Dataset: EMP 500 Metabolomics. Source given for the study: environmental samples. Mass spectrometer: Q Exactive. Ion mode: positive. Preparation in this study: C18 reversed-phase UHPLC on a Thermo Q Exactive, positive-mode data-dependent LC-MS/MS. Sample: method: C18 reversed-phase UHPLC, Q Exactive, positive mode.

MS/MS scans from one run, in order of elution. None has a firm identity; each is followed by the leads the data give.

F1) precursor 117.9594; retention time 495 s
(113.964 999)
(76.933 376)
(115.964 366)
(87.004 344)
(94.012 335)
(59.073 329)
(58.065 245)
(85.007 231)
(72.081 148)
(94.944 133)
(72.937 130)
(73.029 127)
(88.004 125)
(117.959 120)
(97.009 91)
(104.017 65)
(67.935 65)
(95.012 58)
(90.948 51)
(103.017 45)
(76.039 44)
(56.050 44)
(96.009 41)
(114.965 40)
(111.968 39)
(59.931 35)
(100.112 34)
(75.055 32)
Precursor loses CH3NO to 72.937. Formula: undetermined. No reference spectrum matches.

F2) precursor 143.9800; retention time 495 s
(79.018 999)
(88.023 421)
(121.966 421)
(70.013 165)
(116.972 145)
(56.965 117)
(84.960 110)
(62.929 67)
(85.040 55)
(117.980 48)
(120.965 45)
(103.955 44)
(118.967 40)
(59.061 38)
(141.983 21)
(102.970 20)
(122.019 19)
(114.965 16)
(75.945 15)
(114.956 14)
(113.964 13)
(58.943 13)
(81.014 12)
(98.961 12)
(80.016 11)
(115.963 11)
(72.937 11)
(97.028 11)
Likely inorganic or metal-containing ion. This scan alone may not settle the call. Confidence 0.78.

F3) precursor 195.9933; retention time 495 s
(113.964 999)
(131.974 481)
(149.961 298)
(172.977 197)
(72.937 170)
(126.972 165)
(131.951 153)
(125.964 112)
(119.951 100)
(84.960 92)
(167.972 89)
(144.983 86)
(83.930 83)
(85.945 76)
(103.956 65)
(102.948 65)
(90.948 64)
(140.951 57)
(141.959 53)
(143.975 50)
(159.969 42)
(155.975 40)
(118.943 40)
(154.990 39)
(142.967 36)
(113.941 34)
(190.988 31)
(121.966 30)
Likely inorganic or metal-containing ion. Confidence 0.80.

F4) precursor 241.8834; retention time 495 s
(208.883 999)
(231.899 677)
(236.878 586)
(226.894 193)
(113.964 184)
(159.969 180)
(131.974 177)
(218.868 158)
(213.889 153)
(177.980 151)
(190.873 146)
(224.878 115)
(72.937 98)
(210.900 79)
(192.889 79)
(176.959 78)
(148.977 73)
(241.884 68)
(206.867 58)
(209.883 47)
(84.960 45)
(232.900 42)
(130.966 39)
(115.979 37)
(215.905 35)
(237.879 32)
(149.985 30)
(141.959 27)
Likely inorganic or metal-containing ion. Confidence 0.80.

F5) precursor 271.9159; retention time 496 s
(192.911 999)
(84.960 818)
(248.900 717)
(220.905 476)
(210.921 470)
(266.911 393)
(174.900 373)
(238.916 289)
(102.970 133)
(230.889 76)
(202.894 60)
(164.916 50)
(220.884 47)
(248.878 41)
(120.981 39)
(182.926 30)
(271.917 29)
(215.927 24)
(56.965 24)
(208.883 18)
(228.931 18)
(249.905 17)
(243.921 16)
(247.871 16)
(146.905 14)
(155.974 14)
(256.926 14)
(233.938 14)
Likely inorganic or metal-containing ion. Confidence 0.80.

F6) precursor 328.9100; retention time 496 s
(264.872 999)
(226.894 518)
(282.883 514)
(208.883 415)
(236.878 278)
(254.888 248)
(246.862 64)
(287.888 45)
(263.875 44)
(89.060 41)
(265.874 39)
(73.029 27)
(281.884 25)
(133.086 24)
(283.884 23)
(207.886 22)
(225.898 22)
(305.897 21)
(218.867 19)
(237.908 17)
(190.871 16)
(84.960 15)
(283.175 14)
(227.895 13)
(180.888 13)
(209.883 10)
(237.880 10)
Likely inorganic or metal-containing ion. Confidence 0.80.

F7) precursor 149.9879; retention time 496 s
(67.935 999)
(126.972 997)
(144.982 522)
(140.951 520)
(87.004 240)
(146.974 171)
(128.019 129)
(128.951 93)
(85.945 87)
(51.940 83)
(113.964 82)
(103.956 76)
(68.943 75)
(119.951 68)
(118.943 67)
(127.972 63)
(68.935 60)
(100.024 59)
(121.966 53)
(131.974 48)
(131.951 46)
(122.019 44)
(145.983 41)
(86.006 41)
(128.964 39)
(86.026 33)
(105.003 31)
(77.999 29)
Likely inorganic or metal-containing ion. Confidence 0.80.

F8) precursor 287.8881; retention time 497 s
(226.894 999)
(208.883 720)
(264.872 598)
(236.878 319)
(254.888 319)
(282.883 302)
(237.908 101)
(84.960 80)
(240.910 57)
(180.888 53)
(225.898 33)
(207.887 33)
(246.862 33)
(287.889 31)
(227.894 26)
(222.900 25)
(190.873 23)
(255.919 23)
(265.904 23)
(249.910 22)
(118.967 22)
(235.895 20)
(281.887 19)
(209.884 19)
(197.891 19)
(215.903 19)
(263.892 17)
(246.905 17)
Likely inorganic or metal-containing ion. Confidence 0.80.
